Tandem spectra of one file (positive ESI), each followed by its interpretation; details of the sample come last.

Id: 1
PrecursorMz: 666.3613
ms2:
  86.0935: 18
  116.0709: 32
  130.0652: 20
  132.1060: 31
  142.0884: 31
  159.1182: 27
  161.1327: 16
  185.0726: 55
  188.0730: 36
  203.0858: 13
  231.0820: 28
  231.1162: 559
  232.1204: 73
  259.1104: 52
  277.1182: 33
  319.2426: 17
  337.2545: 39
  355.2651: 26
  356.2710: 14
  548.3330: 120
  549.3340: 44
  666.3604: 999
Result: Small ions: 116.0709 C5H10NO2+. Ranked ion formulas (unconfirmed): C31H57NO12P+ 0.10. Eluted at 6.2 min.

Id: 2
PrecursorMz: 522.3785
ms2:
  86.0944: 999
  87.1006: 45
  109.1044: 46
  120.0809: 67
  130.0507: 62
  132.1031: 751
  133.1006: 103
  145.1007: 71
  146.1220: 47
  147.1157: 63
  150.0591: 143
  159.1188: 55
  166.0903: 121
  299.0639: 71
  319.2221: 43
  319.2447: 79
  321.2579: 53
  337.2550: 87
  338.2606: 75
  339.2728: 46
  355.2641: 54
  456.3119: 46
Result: Likely formula C30H51NO6 ([M+H]+, ion C30H52NO6+). Much of the strong signal is not assigned to this ion. Eluted at 6.3 min.

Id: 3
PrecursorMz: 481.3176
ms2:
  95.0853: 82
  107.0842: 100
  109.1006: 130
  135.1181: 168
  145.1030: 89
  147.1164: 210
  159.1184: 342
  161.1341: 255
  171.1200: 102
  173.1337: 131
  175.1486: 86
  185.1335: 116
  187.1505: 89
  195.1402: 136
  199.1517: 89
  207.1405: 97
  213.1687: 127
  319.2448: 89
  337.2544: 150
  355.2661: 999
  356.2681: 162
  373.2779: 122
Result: Tentative composition C27H45O7+. This ion alone may not settle the call. Eluted at 6.1 min.
Fragment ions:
373.2779 C24H37O3+
355.2661 C24H35O2+
337.2544 C24H33O+
319.2448 C24H31+
207.1405 C13H19O2+
195.1402 C12H19O2+
187.1505 C14H19+
185.1335 C14H17+
175.1486 C13H19+
173.1337 C13H17+
161.1341 C12H17+
159.1184 C12H15+
147.1164 C11H15+
145.1030 C11H13+
135.1181 C10H15+
109.1006 C8H13+
95.0853 C7H11+

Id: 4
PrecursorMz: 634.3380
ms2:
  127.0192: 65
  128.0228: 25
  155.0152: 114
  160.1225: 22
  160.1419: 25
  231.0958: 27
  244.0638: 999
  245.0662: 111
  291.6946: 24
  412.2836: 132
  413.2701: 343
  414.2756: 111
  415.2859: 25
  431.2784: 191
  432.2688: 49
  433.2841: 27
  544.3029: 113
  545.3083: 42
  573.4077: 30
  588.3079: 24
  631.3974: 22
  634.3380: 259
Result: Ranked ion formulas (unconfirmed): C37H48NO8+ 0.18. Eluted at 6.2 min.

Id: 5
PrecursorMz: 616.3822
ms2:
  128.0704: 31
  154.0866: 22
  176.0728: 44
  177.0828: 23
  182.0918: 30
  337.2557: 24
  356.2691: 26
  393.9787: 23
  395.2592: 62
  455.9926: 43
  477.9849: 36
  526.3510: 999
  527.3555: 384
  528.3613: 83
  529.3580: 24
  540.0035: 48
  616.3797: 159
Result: Ranked ion formulas (unconfirmed): C33H55NNaO8+ 0.10. Eluted at 6.4 min.

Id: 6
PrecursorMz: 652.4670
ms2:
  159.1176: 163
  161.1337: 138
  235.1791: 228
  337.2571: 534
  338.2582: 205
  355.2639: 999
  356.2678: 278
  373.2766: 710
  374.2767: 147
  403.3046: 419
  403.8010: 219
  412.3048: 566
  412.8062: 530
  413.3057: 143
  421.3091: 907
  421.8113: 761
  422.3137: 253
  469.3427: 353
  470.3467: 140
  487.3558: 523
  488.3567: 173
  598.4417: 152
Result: Neutral losses: 3 H2O to 598.4417. Small ions: 161.1337 C12H17+. Eluted at 6.6 min.

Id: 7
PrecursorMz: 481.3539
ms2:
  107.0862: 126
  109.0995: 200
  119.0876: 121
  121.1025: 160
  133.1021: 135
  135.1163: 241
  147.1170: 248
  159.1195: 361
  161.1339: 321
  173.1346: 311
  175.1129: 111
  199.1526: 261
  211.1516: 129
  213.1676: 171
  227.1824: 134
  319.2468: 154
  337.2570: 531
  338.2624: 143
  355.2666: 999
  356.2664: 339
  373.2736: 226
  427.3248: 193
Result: Composition C28H49O6+; not identified further. Class: Steroids and steroid derivatives. Eluted at 6.5 min.
Fragment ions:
427.3248 C28H43O3+ loss of 3 H2O
337.2570 C17H37O6+
319.2468 C17H35O5+
227.1824 C17H23+
211.1516 C16H19+
175.1129 C12H15O+
173.1346 C13H17+
161.1339 C12H17+
147.1170 C11H15+
135.1163 C10H15+
133.1021 C10H13+
121.1025 C9H13+
119.0876 C9H11+
107.0862 C8H11+

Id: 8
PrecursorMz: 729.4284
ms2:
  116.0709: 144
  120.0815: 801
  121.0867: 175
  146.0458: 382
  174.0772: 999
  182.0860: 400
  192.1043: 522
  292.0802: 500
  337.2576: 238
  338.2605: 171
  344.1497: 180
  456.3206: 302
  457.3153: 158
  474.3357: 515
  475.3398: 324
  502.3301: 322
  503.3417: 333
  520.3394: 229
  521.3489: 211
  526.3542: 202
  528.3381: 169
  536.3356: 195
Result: Neutral losses: C8H13NO5 to 526.3542. Small ions: 116.0709 C5H10NO2+. Eluted at 5.9 min.

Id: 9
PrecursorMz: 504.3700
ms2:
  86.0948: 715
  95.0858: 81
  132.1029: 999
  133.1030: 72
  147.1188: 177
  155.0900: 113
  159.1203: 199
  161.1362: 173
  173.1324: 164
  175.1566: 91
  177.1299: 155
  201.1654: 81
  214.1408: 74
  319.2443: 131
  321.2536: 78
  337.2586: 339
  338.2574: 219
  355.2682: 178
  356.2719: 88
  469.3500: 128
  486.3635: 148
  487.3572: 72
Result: Composition C30H50NO5+; not identified further. Eluted at 5.9 min.

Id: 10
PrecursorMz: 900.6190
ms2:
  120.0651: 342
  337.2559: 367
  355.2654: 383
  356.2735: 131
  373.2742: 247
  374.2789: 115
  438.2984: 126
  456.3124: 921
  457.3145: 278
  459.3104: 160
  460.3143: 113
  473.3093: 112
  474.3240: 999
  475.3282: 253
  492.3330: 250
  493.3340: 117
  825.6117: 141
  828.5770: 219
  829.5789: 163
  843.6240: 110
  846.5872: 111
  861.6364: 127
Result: Neutral losses: 3 H2O to 846.5872. Small ions: 120.0651 C4H10NO3+. Eluted at 6.3 min.

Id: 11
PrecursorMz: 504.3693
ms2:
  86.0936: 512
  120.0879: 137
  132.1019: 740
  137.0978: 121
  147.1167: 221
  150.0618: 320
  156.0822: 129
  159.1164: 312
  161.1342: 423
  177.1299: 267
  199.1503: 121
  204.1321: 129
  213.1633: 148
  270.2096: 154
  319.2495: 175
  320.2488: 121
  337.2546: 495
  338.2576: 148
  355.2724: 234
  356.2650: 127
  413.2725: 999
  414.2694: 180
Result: Composition C30H50NO5+; not identified further. Eluted at 6.4 min.

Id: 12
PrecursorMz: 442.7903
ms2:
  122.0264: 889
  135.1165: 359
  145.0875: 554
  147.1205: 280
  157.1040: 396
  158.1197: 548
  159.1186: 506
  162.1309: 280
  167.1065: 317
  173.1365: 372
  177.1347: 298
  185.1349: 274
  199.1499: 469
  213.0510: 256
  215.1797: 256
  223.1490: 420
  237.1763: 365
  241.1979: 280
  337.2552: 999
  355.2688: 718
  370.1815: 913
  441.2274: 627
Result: Unknown. Eluted at 6.4 min.

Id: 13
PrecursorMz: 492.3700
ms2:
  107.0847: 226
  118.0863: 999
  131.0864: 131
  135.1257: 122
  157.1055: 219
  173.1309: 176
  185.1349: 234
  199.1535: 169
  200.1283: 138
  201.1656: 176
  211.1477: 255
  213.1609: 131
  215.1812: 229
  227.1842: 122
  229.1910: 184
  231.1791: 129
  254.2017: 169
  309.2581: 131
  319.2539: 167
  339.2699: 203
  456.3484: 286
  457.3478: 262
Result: [M+H]+ of C29H49NO5; a weak lead is Val-UDCA, CC(C)C(NC(=O)CCC(C)C1CCC2C3C(O)CC4CC(O)CCC4(C)C3CCC12C)C(=O)O or something close to it. Class: Steroids and steroid derivatives. Eluted at 6.0 min.
Structure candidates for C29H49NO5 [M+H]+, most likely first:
CCC(NC(=O)CCC(C)C1CCC2C3C(O)CC4CC(O)CCC4(C)C3CCC12C)C(=O)OC 0.07
COC(=O)C(C)CNC(=O)CCC(C)C1CCC2C3C(O)CC4CC(O)CCC4(C)C3CCC12C 0.05
CCOC(=O)CCNC(=O)CCC(C)C1CCC2C3C(O)CC4CC(O)CCC4(C)C3CCC12C 0.05
Val-UDCA, CC(C)C(NC(=O)CCC(C)C1CCC2C3C(O)CC4CC(O)CCC4(C)C3CCC12C)C(=O)O 0.05
not listed 0.78
Fragment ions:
456.3484 C29H46NO3+ loss of 2 H2O
215.1812 C16H23+
211.1477 C16H19+
201.1656 C15H21+
200.1283 C10H18NO3+
185.1349 C14H17+
131.0864 C10H11+
118.0863 C5H12NO2+
107.0847 C8H11+

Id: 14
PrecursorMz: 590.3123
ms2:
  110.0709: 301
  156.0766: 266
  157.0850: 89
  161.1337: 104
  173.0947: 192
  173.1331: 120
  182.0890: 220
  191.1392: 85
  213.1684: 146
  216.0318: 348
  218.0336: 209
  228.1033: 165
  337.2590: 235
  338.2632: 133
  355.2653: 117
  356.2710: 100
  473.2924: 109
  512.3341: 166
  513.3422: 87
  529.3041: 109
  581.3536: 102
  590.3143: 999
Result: Likely formula C30H49NO7S ([M+Na]+, ion C30H49NNaO7S+). This scan alone may not settle the call. Eluted at 6.1 min.
Fragment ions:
590.3143 C30H49NNaO7S+ (precursor)
512.3341 C29H47NNaO5+ loss of CH2O2S
218.0336 C4H12NO7S+
213.1684 C13H25S+
173.1331 C13H17+
173.0947 C10H14NaO+
161.1337 C12H17+

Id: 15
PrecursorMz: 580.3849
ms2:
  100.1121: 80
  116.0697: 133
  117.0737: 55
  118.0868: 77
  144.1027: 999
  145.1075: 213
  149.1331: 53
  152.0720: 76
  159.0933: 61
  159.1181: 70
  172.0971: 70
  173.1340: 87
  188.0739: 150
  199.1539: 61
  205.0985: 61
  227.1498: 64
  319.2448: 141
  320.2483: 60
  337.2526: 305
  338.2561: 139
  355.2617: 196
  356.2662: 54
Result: Tentative composition C32H54NO8+. Eluted at 6.4 min.
Fragment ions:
355.2617 C24H35O2+
173.1340 C13H17+
172.0971 C8H14NO3+
159.1181 C12H15+
152.0720 C8H10NO2+
149.1331 C11H17+
144.1027 C7H14NO2+
118.0868 C5H12NO2+
116.0697 C5H10NO2+
100.1121 C6H14N+

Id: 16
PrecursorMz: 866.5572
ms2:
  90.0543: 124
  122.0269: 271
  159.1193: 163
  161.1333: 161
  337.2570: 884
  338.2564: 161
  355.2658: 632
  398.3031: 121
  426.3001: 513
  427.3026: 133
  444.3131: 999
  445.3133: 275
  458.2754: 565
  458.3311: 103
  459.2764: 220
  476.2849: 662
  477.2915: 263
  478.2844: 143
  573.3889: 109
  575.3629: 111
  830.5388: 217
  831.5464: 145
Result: Neutral losses: 2 H2O to 830.5388. Small ions: 90.0543 C3H8NO2+. Eluted at 6.5 min.

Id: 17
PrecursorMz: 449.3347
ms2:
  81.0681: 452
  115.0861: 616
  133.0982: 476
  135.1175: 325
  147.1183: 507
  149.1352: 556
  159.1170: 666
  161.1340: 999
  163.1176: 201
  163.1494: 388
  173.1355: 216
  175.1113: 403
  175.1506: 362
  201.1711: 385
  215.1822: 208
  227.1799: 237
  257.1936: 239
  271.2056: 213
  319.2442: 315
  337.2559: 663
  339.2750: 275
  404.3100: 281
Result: Small ions: 163.1494 C12H19+, 147.1183 C11H15+, 115.0861 C5H11N2O+. Eluted at 5.9 min.

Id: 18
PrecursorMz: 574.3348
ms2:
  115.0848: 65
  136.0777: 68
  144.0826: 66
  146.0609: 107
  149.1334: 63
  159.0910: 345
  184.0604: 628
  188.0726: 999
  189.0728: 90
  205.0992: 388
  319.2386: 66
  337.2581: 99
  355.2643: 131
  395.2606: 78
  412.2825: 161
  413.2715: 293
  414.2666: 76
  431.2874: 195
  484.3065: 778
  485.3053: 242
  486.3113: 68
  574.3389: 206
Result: Tentative composition C30H49NNaO8+. Eluted at 5.9 min.
Fragment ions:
574.3389 C30H49NNaO8+ (precursor)
412.2825 C24H39NNaO3+
188.0726 C11H10NO2+
149.1334 C11H17+
146.0609 C9H8NO+
144.0826 C10H10N+
136.0777 C8H10NO+

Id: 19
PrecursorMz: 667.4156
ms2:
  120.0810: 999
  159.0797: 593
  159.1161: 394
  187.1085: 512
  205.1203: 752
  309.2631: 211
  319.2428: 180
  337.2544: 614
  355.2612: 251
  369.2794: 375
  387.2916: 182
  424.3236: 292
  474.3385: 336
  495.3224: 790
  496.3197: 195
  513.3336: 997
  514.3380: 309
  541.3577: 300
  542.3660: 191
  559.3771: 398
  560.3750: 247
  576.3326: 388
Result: Unknown. Eluted at 6.0 min.

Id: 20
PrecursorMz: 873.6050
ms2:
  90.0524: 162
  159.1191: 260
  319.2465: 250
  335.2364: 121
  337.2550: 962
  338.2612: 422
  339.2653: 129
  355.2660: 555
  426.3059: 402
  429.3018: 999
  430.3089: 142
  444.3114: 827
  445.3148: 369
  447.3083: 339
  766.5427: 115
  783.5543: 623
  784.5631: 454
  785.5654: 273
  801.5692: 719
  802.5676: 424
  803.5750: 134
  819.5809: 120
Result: Neutral losses: 3 H2O to 819.5809. Eluted at 6.5 min.

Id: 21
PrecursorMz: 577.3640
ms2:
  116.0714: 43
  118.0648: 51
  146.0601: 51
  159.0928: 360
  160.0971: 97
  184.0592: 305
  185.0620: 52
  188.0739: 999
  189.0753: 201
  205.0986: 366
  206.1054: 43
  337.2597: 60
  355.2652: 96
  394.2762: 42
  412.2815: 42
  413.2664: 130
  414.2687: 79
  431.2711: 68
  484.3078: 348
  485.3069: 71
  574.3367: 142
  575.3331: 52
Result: Composition C35H49N2O5+; not identified further. Eluted at 5.9 min.

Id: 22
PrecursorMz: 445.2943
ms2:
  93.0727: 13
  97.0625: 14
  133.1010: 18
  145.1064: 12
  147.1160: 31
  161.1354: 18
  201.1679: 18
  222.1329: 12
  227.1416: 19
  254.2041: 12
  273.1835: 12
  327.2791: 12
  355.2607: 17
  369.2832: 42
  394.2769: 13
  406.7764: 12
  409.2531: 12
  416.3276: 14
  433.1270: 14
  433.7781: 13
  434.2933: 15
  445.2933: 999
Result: Tentative composition C27H41O5+. This spectrum alone may not be enough to confirm it. Eluted at 6.0 min.

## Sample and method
MS platform: maXis
Sample: method: maXis Q-ToF LC-MS/MS; run type: standard; material: synthetic conjugated bile acid mixture (bile acids CA, CDCA, DCA, HDCA, UDCA, muricholic acids with amino acids)
Study: Synthetic Conjugated Bile Acid Mixtures qtof
Tags: bile acids, synthesis, standards
